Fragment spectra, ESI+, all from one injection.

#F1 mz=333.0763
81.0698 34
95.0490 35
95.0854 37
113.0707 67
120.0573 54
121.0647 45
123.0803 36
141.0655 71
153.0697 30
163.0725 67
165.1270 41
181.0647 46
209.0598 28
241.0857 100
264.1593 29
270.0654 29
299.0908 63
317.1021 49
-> Fragments with one fitting formula: 141.0655 C6H9N2O2+, 113.0707 C5H9N2O+, 95.0854 C7H11+, 81.0698 C6H9+. Eluted at 3.2 min.

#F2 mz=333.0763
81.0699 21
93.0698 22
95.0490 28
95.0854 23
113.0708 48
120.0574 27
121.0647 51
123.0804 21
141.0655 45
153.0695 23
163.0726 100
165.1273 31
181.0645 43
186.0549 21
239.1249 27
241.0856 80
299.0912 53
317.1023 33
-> Fragments with one fitting formula: 141.0655 C6H9N2O2+, 113.0708 C5H9N2O+, 95.0854 C7H11+, 93.0698 C7H9+, 81.0699 C6H9+. Eluted at 3.2 min.

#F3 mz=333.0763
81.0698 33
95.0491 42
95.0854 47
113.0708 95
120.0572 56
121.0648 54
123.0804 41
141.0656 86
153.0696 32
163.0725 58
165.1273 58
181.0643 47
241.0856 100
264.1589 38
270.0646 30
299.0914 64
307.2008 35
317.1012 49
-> Fragments with one fitting formula: 141.0656 C6H9N2O2+, 113.0708 C5H9N2O+, 95.0854 C7H11+, 81.0698 C6H9+. Eluted at 3.2 min.

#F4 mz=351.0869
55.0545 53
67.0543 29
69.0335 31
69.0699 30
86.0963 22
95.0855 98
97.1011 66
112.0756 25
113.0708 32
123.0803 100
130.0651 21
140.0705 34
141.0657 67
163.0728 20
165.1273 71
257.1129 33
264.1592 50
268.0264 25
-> Fragments with one fitting formula: 130.0651 C9H8N+, 113.0708 C5H9N2O+, 97.1011 C7H13+, 95.0855 C7H11+, 86.0963 C5H12N+, 69.0699 C5H9+, 67.0543 C5H7+, 55.0545 C4H7+. Often a marker: 130.0651 (indole methylene), 86.0963 (leucine or isoleucine immonium); isomers are possible. Eluted at 3.2 min.

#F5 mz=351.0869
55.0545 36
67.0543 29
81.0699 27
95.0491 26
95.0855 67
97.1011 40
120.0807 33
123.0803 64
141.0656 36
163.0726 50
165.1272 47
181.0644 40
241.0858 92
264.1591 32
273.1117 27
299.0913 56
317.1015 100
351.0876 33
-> Fragments with one fitting formula: 141.0656 C6H9N2O2+, 120.0807 C8H10N+, 97.1011 C7H13+, 95.0855 C7H11+, 81.0699 C6H9+, 67.0543 C5H7+, 55.0545 C4H7+. Often a marker: 120.0807 (phenylalanine immonium); isomers are possible. Eluted at 3.2 min.

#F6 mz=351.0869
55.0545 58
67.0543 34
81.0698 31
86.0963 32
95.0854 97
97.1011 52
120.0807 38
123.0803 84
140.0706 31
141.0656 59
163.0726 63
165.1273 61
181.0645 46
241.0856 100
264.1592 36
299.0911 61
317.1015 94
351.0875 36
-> Fragments with one fitting formula: 141.0656 C6H9N2O2+, 140.0706 C7H10NO2+, 120.0807 C8H10N+, 97.1011 C7H13+, 95.0854 C7H11+, 86.0963 C5H12N+, 81.0698 C6H9+, 67.0543 C5H7+, 55.0545 C4H7+. Often a marker: 120.0807 (phenylalanine immonium), 86.0963 (leucine or isoleucine immonium); isomers are possible. Eluted at 3.2 min.

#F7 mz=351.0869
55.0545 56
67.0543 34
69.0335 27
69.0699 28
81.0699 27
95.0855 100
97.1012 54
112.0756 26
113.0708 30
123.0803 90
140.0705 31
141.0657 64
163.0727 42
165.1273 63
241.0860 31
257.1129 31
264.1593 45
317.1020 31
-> Fragments with one fitting formula: 141.0657 C6H9N2O2+, 113.0708 C5H9N2O+, 97.1012 C7H13+, 95.0855 C7H11+, 81.0699 C6H9+, 69.0699 C5H9+, 67.0543 C5H7+, 55.0545 C4H7+. Eluted at 3.2 min.

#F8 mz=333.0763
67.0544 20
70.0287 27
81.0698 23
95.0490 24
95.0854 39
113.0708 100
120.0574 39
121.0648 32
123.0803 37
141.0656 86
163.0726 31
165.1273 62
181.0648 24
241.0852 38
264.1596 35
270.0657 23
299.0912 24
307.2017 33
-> Fragments with one fitting formula: 141.0656 C6H9N2O2+, 113.0708 C5H9N2O+, 95.0854 C7H11+, 81.0698 C6H9+, 70.0287 C3H4NO+, 67.0544 C5H7+. Eluted at 3.2 min.

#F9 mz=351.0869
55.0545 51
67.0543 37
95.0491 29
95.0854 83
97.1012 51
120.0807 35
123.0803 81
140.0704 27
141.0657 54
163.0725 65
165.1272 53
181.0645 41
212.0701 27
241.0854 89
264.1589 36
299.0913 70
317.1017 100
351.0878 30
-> Fragments with one fitting formula: 141.0657 C6H9N2O2+, 120.0807 C8H10N+, 97.1012 C7H13+, 95.0854 C7H11+, 67.0543 C5H7+, 55.0545 C4H7+. Often a marker: 120.0807 (phenylalanine immonium); isomers are possible. Eluted at 3.2 min.

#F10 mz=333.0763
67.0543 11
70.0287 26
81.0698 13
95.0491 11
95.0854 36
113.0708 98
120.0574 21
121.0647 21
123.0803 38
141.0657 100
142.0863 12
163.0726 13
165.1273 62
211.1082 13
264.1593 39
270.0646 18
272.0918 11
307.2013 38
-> Ion formula probably C20H13O5+. The call may need more than this one scan. Some main peaks are unassigned, so the spectrum may be mixed. Eluted at 3.2 min.

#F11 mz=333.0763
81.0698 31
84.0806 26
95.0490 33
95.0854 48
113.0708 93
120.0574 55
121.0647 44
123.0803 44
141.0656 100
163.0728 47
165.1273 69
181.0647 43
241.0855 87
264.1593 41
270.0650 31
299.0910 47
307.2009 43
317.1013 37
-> Fragments with one fitting formula: 141.0656 C6H9N2O2+, 113.0708 C5H9N2O+, 95.0854 C7H11+, 84.0806 C5H10N+, 81.0698 C6H9+. Often a marker: 84.0806 (lysine or pipecolate immonium); isomers are possible. Eluted at 3.2 min.

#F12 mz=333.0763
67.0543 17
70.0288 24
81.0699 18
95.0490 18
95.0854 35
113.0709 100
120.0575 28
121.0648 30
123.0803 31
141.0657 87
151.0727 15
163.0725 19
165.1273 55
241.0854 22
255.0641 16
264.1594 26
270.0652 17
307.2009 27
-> Fragments with one fitting formula: 121.0648 C8H9O+, 113.0709 C5H9N2O+, 95.0854 C7H11+, 81.0699 C6H9+, 70.0288 C3H4NO+, 67.0543 C5H7+. Eluted at 3.2 min.

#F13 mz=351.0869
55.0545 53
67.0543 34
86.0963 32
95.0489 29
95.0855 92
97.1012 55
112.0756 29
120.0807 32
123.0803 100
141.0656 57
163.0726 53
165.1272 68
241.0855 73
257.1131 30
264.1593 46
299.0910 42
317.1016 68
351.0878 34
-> Fragments with one fitting formula: 141.0656 C6H9N2O2+, 120.0807 C8H10N+, 97.1012 C7H13+, 95.0855 C7H11+, 86.0963 C5H12N+, 67.0543 C5H7+, 55.0545 C4H7+. Often a marker: 120.0807 (phenylalanine immonium), 86.0963 (leucine or isoleucine immonium); isomers are possible. Eluted at 3.2 min.

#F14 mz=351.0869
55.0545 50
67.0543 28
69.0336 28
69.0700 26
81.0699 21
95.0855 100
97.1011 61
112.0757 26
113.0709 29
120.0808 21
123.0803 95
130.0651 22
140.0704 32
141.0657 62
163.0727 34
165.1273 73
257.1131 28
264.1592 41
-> Fragments with one fitting formula: 130.0651 C9H8N+, 120.0808 C8H10N+, 113.0709 C5H9N2O+, 97.1011 C7H13+, 95.0855 C7H11+, 81.0699 C6H9+, 69.0700 C5H9+, 67.0543 C5H7+, 55.0545 C4H7+. Often a marker: 130.0651 (indole methylene), 120.0808 (phenylalanine immonium); isomers are possible. Eluted at 3.2 min.

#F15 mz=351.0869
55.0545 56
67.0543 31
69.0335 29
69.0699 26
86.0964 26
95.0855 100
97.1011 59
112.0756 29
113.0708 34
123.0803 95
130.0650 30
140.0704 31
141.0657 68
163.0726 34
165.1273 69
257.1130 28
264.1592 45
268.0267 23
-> Fragments with one fitting formula: 130.0650 C9H8N+, 113.0708 C5H9N2O+, 97.1011 C7H13+, 95.0855 C7H11+, 86.0964 C5H12N+, 69.0699 C5H9+, 67.0543 C5H7+, 55.0545 C4H7+. Often a marker: 130.0650 (indole methylene), 86.0964 (leucine or isoleucine immonium); isomers are possible. Eluted at 3.2 min.

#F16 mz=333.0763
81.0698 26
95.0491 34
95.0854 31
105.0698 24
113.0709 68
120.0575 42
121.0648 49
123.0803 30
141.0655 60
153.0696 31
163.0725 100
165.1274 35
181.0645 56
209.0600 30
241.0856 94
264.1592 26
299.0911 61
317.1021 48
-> Fragments with one fitting formula: 141.0655 C6H9N2O2+, 121.0648 C8H9O+, 113.0709 C5H9N2O+, 105.0698 C8H9+, 95.0854 C7H11+, 81.0698 C6H9+. Formula candidates: C13H13N6O3S+ (score 0.12, explains 80%). Eluted at 3.2 min.

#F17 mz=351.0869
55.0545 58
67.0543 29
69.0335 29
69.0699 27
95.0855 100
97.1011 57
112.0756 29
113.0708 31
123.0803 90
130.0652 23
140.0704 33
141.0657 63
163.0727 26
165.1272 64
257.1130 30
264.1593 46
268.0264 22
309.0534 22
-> Fragments with one fitting formula: 130.0652 C9H8N+, 113.0708 C5H9N2O+, 97.1011 C7H13+, 95.0855 C7H11+, 69.0699 C5H9+, 67.0543 C5H7+, 55.0545 C4H7+. Often a marker: 130.0652 (indole methylene); isomers are possible. Eluted at 3.2 min.

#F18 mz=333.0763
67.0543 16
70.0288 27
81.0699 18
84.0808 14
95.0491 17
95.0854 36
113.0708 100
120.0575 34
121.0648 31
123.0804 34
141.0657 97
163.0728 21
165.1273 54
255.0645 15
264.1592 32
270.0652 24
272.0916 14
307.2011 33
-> Fragments with one fitting formula: 121.0648 C8H9O+, 113.0708 C5H9N2O+, 95.0854 C7H11+, 84.0808 C5H10N+, 81.0699 C6H9+, 70.0288 C3H4NO+, 67.0543 C5H7+. Eluted at 3.2 min.

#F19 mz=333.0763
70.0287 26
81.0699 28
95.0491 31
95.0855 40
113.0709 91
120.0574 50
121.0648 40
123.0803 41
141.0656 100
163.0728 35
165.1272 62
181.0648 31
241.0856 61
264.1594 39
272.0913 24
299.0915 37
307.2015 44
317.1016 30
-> Fragments with one fitting formula: 141.0656 C6H9N2O2+, 113.0709 C5H9N2O+, 95.0855 C7H11+, 81.0699 C6H9+, 70.0287 C3H4NO+. Eluted at 3.2 min.

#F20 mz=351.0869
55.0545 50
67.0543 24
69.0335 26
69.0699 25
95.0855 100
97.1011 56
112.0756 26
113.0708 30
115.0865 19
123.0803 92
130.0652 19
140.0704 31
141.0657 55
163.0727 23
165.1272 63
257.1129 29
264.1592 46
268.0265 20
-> Fragments with one fitting formula: 141.0657 C6H9N2O2+, 130.0652 C9H8N+, 115.0865 C5H11N2O+, 113.0708 C5H9N2O+, 97.1011 C7H13+, 95.0855 C7H11+, 69.0699 C5H9+, 67.0543 C5H7+, 55.0545 C4H7+. Often a marker: 130.0652 (indole methylene); isomers are possible. Eluted at 3.2 min.

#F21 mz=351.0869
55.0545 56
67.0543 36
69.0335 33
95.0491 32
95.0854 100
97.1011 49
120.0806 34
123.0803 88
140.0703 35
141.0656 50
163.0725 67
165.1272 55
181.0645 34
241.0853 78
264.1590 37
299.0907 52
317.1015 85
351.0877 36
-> Fragments with one fitting formula: 141.0656 C6H9N2O2+, 120.0806 C8H10N+, 97.1011 C7H13+, 95.0854 C7H11+, 67.0543 C5H7+, 55.0545 C4H7+. Often a marker: 120.0806 (phenylalanine immonium); isomers are possible. Eluted at 3.2 min.

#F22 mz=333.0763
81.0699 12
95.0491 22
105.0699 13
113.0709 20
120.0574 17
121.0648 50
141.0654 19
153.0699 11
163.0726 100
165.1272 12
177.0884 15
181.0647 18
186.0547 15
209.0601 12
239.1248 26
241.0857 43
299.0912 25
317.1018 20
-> Ion formula probably C20H13O5+. This scan alone may not settle the call. Eluted at 3.2 min.

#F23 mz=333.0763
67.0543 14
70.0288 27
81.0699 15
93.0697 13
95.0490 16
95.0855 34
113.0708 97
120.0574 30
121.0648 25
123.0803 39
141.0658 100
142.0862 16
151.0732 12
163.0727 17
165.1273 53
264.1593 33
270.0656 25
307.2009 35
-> Ion formula probably C20H13O5+. The call may need more than this one scan. Some main peaks are unassigned, so the spectrum may be mixed. Eluted at 3.2 min.

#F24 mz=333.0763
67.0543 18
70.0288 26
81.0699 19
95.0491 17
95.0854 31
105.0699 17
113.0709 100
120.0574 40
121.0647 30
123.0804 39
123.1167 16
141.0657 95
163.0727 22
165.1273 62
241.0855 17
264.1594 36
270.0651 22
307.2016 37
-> Fragments with one fitting formula: 141.0657 C6H9N2O2+, 123.1167 C9H15+, 113.0709 C5H9N2O+, 105.0699 C8H9+, 95.0854 C7H11+, 81.0699 C6H9+, 70.0288 C3H4NO+, 67.0543 C5H7+. Eluted at 3.2 min.

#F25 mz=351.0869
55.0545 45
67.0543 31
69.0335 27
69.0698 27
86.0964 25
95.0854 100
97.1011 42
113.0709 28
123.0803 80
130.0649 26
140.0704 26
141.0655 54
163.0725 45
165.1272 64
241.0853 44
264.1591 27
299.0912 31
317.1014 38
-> Fragments with one fitting formula: 141.0655 C6H9N2O2+, 130.0649 C9H8N+, 113.0709 C5H9N2O+, 97.1011 C7H13+, 95.0854 C7H11+, 86.0964 C5H12N+, 69.0698 C5H9+, 67.0543 C5H7+, 55.0545 C4H7+. Often a marker: 130.0649 (indole methylene), 86.0964 (leucine or isoleucine immonium); isomers are possible. Eluted at 3.2 min.

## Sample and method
MS platform: Q Exactive
Method: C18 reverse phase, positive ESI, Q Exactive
Run type: pooled QC
Dataset: Chemical and Genetic Fungal Diversity
Tags: LCMS, ALTERNARIA
MassIVE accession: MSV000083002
